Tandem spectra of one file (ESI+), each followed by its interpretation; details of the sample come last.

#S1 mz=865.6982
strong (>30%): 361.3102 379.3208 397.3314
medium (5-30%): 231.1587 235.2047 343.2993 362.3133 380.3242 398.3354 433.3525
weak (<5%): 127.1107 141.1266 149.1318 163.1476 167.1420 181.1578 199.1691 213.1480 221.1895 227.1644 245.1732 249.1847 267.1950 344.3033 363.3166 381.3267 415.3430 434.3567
Best ion formula, uncertain: C48H97O12+. Another ion of the same compound would help confirm this. Observed at 268 s.

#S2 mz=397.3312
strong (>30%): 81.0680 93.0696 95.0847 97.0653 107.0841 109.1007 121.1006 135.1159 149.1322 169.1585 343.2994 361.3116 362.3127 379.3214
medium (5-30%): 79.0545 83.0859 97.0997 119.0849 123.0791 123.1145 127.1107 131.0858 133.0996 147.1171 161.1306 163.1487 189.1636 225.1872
The ion is C24H45O4+. Class: Fatty Acyls. (p = 0.99). Observed at 268 s.
Fragment ions: m/z 79.0545 C6H7+ | m/z 83.0859 C6H11+ | m/z 93.0696 C7H9+ | m/z 95.0847 C7H11+ | m/z 97.0997 C7H13+ | m/z 107.0841 C8H11+ | m/z 109.1007 C8H13+ | m/z 119.0849 C9H11+ | m/z 121.1006 C9H13+ | m/z 127.1107 C8H15O+ | m/z 131.0858 C10H11+ | m/z 133.0996 C10H13+ | m/z 135.1159 C10H15+ | m/z 149.1322 C11H17+ | m/z 169.1585 C11H21O+ | m/z 189.1636 C14H21+ | m/z 343.2994 C24H39O+ (loss of 3 H2O)

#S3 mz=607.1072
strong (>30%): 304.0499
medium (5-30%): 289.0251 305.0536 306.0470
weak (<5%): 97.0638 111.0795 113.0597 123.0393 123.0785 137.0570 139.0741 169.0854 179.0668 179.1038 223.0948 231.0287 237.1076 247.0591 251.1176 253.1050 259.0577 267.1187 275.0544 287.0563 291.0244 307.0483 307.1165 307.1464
[M+H]+ of C30H22O14; a weak lead is Xanthoepocin 130120, COC12OC1(C13OC1(OC)C(=O)c1cc4cc(C)oc(=O)c4c(O)c1C3O)C(O)c1c(cc3cc(C)oc(=O)c3c1O)C2=O or something close to it. Class: Naphthopyrans. A better scan would help confirm this. (p = 0.67). Observed at 278 s.
Candidates for C30H22O14 [M+H]+, with the chance of each: Xanthoepocin 130120, COC12OC1(C13OC1(OC)C(=O)c1cc4cc(C)oc(=O)c4c(O)c1C3O)C(O)c1c(cc3cc(C)oc(=O)c3c1O)C2=O (0.30) | Diaporine, COC12OC1(C13OC1(OC)C(=O)c1cc4oc(C)cc(=O)c4c(O)c1C3O)C(O)c1c(cc3oc(C)cc(=O)c3c1O)C2=O (0.30) | not listed (0.40)

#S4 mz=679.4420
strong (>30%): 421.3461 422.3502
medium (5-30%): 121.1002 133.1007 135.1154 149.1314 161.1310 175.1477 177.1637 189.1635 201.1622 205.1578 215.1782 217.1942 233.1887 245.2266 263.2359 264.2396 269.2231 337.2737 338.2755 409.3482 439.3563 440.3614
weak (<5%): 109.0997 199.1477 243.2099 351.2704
Best ion formula, uncertain: C38H63O10+. (p = 0.80). Observed at 282 s.
Fragment ions: m/z 109.0997 C8H13+ | m/z 121.1002 C9H13+ | m/z 133.1007 C10H13+ | m/z 135.1154 C10H15+ | m/z 149.1314 C11H17+ | m/z 161.1310 C12H17+ | m/z 175.1477 C13H19+ | m/z 177.1637 C13H21+ | m/z 189.1635 C14H21+ | m/z 201.1622 C15H21+ | m/z 205.1578 C14H21O+ | m/z 215.1782 C16H23+ | m/z 217.1942 C16H25+ | m/z 233.1887 C16H25O+ | m/z 263.2359 C18H31O+ | m/z 421.3461 C30H45O+ | m/z 439.3563 C30H47O2+

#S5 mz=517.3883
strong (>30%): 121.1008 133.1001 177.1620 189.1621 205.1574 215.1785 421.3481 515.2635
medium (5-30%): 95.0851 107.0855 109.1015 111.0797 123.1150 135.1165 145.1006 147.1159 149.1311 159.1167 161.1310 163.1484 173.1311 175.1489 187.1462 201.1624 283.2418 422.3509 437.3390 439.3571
Ion C32H53O5+, likely [M+H]+ of C32H52O5; structure open. (p = 0.92). Observed at 283 s.
Fragment ions: m/z 95.0851 C7H11+ | m/z 107.0855 C8H11+ | m/z 109.1015 C8H13+ | m/z 111.0797 C7H11O+ | m/z 121.1008 C9H13+ | m/z 133.1001 C10H13+ | m/z 135.1165 C10H15+ | m/z 145.1006 C11H13+ | m/z 147.1159 C11H15+ | m/z 149.1311 C11H17+ | m/z 159.1167 C12H15+ | m/z 161.1310 C12H17+ | m/z 173.1311 C13H17+ | m/z 177.1620 C13H21+ | m/z 187.1462 C14H19+ | m/z 189.1621 C14H21+ | m/z 201.1624 C15H21+ | m/z 205.1574 C14H21O+ | m/z 215.1785 C16H23+ | m/z 283.2418 C21H31+ | m/z 437.3390 C30H45O2+ (loss of C2H8O3)

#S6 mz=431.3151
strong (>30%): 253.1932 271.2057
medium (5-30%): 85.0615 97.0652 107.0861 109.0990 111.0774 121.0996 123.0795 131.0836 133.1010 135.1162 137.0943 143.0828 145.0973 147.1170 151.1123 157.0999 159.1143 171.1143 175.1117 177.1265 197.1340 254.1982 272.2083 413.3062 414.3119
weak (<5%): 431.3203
The ion is C27H43O4+. A better scan would help confirm this. Observed at 300 s.

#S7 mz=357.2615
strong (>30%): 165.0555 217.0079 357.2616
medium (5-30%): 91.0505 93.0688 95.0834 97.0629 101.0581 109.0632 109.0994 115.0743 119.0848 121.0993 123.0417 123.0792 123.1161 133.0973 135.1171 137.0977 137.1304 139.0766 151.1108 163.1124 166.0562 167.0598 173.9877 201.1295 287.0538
Low-mass fragments fit 151.1108 C10H15O+, 123.1161 C9H15+, 119.0848 C9H11+, 93.0688 C7H9+. Formula: undetermined. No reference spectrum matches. Observed at 307 s.

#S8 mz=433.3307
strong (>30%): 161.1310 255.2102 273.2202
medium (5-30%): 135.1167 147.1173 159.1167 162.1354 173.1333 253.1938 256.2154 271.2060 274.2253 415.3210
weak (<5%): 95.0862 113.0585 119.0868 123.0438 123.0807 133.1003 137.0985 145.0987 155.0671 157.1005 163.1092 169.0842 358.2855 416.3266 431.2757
[M+H]+ of C27H44O4; a weak lead is Barbourgenin, CC1C2C(CC3C4CCC5CC(O)CCC5(C)C4CCC32C)OC12CCC(CO)CO2 or something close to it. (p = 0.50). Observed at 307 s.
Fragment ions: m/z 135.1167 C10H15+ | m/z 159.1167 C12H15+ | m/z 161.1310 C12H17+ | m/z 255.2102 C19H27+ (loss of C8H18O4) | m/z 273.2202 C19H29O+ (loss of C8H16O3)

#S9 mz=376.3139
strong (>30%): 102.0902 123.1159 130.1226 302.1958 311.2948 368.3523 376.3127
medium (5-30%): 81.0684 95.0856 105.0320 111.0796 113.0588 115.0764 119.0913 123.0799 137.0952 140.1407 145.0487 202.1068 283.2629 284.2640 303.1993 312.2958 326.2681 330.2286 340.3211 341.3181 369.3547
Low-mass fragments fit 130.1226 C7H16NO+, 123.1159 C9H15+, 95.0856 C7H11+. Formula: undetermined. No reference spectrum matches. Observed at 314 s.

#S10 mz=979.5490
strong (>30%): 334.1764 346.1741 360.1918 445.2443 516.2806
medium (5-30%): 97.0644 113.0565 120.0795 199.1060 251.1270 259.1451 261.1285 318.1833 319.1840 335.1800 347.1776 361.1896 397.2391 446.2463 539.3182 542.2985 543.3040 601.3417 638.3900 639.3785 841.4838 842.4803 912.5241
Low-mass fragments fit 120.0795 C8H10N+, 97.0644 C6H9O+. Formula: undetermined. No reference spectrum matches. Observed at 321 s.

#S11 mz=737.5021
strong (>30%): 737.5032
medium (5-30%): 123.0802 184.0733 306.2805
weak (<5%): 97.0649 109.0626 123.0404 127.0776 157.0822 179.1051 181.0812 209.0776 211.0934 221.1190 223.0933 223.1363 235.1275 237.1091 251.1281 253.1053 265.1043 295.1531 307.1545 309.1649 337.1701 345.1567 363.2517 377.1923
Low-mass fragments fit 97.0649 C6H9O+. Formula: undetermined. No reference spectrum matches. Observed at 332 s.

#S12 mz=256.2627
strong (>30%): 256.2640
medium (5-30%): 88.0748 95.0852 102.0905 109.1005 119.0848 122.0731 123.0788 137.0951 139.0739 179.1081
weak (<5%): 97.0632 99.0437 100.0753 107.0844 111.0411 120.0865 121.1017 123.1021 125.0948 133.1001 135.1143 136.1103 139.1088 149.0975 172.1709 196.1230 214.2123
Tentative formulas, best first: C16H34NO+ (score 0.52, explains 49%). The first would be C16H33NO as [M+H]+. Under C16H34NO+: main product ions: 125.0948 C8H13O+, 109.1005 C8H13+, 107.0844 C8H11+, 102.0905 C5H12NO+, 100.0753 C5H10NO+, 95.0852 C7H11+, 88.0748 C4H10NO+. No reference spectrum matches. Observed at 355 s.

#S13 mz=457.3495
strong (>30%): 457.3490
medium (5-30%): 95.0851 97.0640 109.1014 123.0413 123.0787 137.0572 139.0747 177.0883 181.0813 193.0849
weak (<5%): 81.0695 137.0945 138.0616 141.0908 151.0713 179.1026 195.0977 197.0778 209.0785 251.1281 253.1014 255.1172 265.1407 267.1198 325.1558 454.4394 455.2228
Low-mass fragments fit 141.0908 C8H13O2+, 109.1014 C8H13+, 95.0851 C7H11+, 81.0695 C6H9+. Formula: undetermined. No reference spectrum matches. Observed at 364 s.

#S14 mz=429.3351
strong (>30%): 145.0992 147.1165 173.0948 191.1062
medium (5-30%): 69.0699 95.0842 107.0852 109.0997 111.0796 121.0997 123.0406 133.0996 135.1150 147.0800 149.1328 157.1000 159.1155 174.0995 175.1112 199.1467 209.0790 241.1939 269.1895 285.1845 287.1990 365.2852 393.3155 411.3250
Ion C28H45O3+, likely [M+H]+ of C28H44O3; structure open. (p = 0.71). Observed at 366 s.
Fragment ions: m/z 69.0699 C5H9+ | m/z 95.0842 C7H11+ | m/z 107.0852 C8H11+ | m/z 109.0997 C8H13+ | m/z 111.0796 C7H11O+ | m/z 121.0997 C9H13+ | m/z 133.0996 C10H13+ | m/z 147.0800 C10H11O+ | m/z 147.1165 C11H15+ | m/z 157.1000 C12H13+ | m/z 159.1155 C12H15+ | m/z 173.0948 C12H13O+ | m/z 175.1112 C12H15O+ | m/z 191.1062 C12H15O2+ | m/z 199.1467 C15H19+ | m/z 241.1939 C18H25+ (loss of C10H20O3) | m/z 269.1895 C19H25O+ (loss of C9H20O2) | m/z 285.1845 C19H25O2+ (loss of C9H20O) | m/z 287.1990 C19H27O2+ (loss of C9H18O) | m/z 411.3250 C28H43O2+ (loss of H2O)
Candidates for C28H44O3 [M+H]+, with the chance of each: Ergosterol peroxide, CC(C)C(C)C=CC(C)C1CCC2C1(C)CCC1C23C=CC2(CC(O)CCC12C)OO3 (0.23) | 3beta,5alpha-dihydroxyergosta-7,22-dien-6-one, CC(C)C(C)C=CC(C)C1CCC2C3=CC(=O)C4(O)CC(O)CCC4(C)C3CCC21C (0.22) | Ananstrep C, CC(C)C(C)C=CC(C)C1CCC2C3=C(CCC21C)C1(C)CCC(O)CC12OC2C3O (0.07) | not listed (0.48)

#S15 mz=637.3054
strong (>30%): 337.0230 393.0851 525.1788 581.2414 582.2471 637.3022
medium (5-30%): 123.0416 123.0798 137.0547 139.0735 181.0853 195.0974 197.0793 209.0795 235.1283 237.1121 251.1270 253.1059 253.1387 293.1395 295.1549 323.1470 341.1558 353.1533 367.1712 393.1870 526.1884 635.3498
Losses from the precursor: C4H8 to 581.2414. Formula: undetermined. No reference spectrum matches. Observed at 368 s.

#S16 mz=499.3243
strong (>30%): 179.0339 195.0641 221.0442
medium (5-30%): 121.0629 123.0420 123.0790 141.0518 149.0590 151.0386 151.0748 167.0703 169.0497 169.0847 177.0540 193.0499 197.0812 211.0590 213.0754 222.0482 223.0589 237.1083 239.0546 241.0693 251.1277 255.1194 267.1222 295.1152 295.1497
Best ion formula, uncertain: C27H47O8+. Another ion of the same compound would help confirm this. (p = 0.60). Observed at 378 s.
Fragment ions: m/z 149.0590 C9H9O2+ | m/z 151.0386 C8H7O3+ | m/z 151.0748 C9H11O2+ | m/z 167.0703 C9H11O3+ | m/z 169.0847 C9H13O3+ | m/z 177.0540 C10H9O3+ | m/z 195.0641 C10H11O4+ | m/z 211.0590 C10H11O5+ | m/z 213.0754 C10H13O5+ | m/z 221.0442 C11H9O5+ | m/z 223.0589 C11H11O5+ | m/z 239.0546 C11H11O6+ | m/z 241.0693 C11H13O6+ | m/z 251.1277 C14H19O4+ | m/z 267.1222 C14H19O5+

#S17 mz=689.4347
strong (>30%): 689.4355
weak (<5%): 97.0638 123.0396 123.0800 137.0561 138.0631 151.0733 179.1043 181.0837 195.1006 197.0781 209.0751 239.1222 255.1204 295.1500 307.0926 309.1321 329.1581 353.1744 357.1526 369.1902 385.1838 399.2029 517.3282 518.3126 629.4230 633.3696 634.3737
Losses from the precursor: C4H8 to 633.3696. Formula: undetermined. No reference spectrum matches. Observed at 380 s.

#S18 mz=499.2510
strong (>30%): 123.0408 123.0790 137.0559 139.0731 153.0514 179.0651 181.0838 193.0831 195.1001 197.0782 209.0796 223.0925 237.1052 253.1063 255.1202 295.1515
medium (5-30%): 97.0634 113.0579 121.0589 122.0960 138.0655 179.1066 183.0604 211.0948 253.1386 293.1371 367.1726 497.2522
Low-mass fragments fit 138.0655 C6H8N3O+, 122.0960 C8H12N+. Formula: undetermined. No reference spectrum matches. Observed at 397 s.

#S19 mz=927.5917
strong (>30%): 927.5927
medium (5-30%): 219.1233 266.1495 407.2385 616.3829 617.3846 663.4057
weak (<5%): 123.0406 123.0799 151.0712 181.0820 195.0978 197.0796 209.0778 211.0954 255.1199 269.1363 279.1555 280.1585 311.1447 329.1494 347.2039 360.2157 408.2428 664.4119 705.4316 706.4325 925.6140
Formula: undetermined. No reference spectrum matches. Observed at 415 s.

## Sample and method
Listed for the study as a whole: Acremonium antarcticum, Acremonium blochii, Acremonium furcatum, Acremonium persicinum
MS platform: impact HD
Preparation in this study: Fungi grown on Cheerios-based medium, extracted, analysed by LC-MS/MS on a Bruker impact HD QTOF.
Medium: Cheerios-based medium
Method: LC-MS/MS, Bruker impact HD
Project: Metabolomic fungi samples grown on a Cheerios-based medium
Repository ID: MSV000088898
